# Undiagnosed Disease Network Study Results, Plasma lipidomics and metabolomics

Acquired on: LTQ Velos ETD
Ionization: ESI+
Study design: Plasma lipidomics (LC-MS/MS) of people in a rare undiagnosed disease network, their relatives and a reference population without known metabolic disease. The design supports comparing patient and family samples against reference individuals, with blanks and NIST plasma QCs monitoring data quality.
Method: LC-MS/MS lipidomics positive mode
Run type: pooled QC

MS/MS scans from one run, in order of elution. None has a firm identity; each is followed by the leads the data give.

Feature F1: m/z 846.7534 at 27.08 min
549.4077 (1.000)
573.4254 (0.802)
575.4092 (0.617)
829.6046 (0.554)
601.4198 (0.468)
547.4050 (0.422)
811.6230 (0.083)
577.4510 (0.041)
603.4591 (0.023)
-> Ion formula probably C53H100NO6+. This scan alone may not settle the call. Much of the strong signal is not assigned to this ion.

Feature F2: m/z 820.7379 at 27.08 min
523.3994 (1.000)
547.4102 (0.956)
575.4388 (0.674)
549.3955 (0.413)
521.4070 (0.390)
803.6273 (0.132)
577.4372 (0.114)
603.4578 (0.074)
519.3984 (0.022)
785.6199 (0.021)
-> Composition C51H98NO6+; not identified further. This scan alone may not settle the call. Much of the strong signal is not assigned to this ion.

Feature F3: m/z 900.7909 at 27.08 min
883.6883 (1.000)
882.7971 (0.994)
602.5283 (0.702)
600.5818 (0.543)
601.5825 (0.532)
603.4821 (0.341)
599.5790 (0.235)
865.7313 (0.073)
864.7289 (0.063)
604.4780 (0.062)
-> Ion formula probably C57H104NO6+. The selected precursor is its M+2 isotope peak.

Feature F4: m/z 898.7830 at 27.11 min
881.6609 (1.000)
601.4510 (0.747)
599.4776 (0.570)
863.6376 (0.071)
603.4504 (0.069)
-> Composition C57H104NO6+; not identified further. This scan alone may not settle the call. Much of the strong signal is not assigned to this ion.

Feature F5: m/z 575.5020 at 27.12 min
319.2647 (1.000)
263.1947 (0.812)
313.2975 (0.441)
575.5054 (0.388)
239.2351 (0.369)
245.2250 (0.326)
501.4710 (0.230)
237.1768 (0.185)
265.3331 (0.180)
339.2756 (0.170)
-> Ion formula probably C37H67O4+.

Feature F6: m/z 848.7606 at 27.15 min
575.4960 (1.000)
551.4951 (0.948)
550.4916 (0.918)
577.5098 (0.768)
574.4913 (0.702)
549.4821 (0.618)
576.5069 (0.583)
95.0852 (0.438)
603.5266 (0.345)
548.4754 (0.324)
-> Composition C53H100NO6+; not identified further. The selected precursor is its M+2 isotope peak.

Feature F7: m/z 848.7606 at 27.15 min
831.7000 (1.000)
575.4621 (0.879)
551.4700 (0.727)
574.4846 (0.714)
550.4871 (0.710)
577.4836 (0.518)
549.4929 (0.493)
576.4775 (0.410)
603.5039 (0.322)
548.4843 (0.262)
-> Composition C53H100NO6+; not identified further. The selected precursor is its M+2 isotope peak.

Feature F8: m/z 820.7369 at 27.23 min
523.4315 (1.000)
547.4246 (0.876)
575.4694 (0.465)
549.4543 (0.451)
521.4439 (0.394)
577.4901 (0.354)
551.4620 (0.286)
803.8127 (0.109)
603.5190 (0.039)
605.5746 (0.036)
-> Ion formula probably C51H98NO6+. This scan alone may not settle the call.

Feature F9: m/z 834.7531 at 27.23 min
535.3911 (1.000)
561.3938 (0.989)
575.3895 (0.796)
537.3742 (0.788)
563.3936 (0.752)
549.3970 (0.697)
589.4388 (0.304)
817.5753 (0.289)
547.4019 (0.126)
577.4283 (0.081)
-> Composition C52H100NO6+; not identified further. This scan alone may not settle the call. Much of the strong signal is not assigned to this ion.

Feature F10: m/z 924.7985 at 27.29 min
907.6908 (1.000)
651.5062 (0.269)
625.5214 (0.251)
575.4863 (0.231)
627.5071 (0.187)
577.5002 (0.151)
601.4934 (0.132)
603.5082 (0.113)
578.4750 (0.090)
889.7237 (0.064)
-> Ion formula probably C59H106NO6+. Much of the strong signal is not assigned to this ion.

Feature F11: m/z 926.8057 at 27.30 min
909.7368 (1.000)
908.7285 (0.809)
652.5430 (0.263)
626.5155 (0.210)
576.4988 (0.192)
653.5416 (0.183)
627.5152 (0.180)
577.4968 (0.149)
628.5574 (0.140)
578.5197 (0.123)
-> Ion formula probably C59H106NO6+. The selected precursor is its M+2 isotope peak.

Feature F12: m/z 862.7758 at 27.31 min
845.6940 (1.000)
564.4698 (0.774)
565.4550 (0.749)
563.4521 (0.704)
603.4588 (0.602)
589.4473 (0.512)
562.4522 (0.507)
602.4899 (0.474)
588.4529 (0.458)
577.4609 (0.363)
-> Ion formula probably C54H102NO6+. The selected precursor is its M+2 isotope peak.

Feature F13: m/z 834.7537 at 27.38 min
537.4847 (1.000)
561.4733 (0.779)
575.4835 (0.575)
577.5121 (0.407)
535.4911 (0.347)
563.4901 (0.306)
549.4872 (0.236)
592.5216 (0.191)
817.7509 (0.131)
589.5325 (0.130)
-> Composition C52H100NO6+; not identified further.

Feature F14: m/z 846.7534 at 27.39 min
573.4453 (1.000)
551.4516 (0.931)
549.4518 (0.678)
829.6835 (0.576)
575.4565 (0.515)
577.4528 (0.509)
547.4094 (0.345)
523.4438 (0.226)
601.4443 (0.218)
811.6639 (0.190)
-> Composition C53H100NO6+; not identified further. This scan alone may not settle the call. Much of the strong signal is not assigned to this ion.

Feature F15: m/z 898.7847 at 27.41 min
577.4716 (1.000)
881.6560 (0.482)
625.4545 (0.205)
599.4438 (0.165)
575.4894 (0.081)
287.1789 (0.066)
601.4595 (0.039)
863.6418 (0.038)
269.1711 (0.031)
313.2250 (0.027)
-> Ion formula probably C57H104NO6+. Confidence 0.59.
Peak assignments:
  287.1789: C22H23+
  577.4716: C35H63NO5+•

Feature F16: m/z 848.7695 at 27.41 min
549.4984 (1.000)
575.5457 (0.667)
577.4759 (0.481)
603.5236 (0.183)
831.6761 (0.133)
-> Ion formula probably C53H102NO6+.

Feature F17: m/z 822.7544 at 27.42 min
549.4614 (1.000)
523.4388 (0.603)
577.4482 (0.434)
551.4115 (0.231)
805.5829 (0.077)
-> Ion formula probably C51H100NO6+. This scan alone may not settle the call. Much of the strong signal is not assigned to this ion.

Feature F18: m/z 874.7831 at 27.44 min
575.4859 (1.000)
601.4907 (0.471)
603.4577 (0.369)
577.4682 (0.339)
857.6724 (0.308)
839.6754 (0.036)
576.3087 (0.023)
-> Ion formula probably C55H104NO6+.

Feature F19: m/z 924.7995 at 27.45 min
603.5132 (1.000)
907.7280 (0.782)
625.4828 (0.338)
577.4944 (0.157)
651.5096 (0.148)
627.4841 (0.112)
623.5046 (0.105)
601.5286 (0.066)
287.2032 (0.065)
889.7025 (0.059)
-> Ion formula probably C59H106NO6+. Much of the strong signal is not assigned to this ion.

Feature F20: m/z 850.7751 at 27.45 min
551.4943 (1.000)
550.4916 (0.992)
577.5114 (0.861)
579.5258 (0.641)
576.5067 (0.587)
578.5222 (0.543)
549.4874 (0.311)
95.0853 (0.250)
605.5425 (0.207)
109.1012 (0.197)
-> Ion formula probably C53H102NO6+. The selected precursor is its M+2 isotope peak.

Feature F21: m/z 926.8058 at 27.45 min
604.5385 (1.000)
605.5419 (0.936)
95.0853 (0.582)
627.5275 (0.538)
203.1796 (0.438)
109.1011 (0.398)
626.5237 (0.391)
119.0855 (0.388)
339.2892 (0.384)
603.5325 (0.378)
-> Composition C59H106NO6+; not identified further. Class: Glycerolipids. The selected precursor is its M+2 isotope peak. Confidence 0.93.

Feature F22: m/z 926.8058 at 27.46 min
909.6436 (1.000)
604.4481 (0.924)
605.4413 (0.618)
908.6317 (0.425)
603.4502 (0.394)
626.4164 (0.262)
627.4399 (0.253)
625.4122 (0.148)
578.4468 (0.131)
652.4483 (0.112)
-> Ion formula probably C59H106NO6+. The selected precursor is its M+2 isotope peak.

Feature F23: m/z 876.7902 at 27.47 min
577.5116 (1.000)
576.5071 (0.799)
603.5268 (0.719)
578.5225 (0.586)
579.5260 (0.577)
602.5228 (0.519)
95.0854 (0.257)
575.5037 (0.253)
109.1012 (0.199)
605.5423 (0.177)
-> Ion formula probably C55H104NO6+. The selected precursor is its M+2 isotope peak.

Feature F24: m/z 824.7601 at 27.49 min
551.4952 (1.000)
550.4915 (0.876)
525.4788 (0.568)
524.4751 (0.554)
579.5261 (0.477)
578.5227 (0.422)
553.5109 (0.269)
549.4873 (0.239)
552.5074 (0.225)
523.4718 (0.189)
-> Ion formula probably C51H100NO6+. The selected precursor is its M+2 isotope peak.

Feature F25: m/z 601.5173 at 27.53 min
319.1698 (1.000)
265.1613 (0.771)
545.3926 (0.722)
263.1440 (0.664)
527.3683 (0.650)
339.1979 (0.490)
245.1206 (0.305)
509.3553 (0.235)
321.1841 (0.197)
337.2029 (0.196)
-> Ion formula probably C39H69O4+. This scan alone may not settle the call. Much of the strong signal is not assigned to this ion.

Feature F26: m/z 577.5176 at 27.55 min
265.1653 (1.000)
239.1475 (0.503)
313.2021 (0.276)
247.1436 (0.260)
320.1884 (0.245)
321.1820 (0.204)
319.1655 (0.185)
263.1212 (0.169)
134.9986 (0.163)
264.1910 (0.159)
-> Composition C37H69O4+; not identified further. This scan alone may not settle the call. Much of the strong signal is not assigned to this ion.

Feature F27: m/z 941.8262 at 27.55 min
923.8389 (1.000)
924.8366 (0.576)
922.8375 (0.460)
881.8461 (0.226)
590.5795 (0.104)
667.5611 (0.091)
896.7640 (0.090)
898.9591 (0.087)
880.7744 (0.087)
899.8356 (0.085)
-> Ion formula probably C59H109N2O6+. Another ion of the same compound would help confirm this.

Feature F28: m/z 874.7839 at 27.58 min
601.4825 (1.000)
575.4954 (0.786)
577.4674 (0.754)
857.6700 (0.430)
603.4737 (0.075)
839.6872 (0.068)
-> Composition C55H104NO6+; not identified further. This scan alone may not settle the call.

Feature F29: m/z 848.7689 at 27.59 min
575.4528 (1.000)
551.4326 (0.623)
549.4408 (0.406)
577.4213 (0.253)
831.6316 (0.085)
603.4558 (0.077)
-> Ion formula probably C53H102NO6+. This scan alone may not settle the call. Much of the strong signal is not assigned to this ion.

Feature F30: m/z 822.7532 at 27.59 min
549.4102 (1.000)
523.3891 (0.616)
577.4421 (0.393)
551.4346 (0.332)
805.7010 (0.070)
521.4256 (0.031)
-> Composition C51H100NO6+; not identified further. This scan alone may not settle the call. Much of the strong signal is not assigned to this ion.

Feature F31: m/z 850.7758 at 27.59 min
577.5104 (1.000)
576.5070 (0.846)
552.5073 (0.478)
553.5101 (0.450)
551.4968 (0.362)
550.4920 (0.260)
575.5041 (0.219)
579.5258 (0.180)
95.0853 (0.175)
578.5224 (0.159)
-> Composition C53H102NO6+; not identified further. The selected precursor is its M+2 isotope peak.

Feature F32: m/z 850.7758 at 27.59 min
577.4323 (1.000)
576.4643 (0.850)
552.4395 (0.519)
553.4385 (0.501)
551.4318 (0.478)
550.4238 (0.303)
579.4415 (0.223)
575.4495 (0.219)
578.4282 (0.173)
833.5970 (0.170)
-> Ion formula probably C53H102NO6+. The selected precursor is its M+2 isotope peak.

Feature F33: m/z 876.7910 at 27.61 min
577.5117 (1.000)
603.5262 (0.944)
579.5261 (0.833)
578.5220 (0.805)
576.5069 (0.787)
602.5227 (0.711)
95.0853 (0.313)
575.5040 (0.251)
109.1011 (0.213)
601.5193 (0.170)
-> Ion formula probably C55H104NO6+. The selected precursor is its M+2 isotope peak.

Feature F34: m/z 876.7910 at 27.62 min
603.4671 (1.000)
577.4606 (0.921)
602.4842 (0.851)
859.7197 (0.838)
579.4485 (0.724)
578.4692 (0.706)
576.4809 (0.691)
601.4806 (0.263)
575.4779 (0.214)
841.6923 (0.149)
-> Ion formula probably C55H104NO6+. The selected precursor is its M+2 isotope peak.
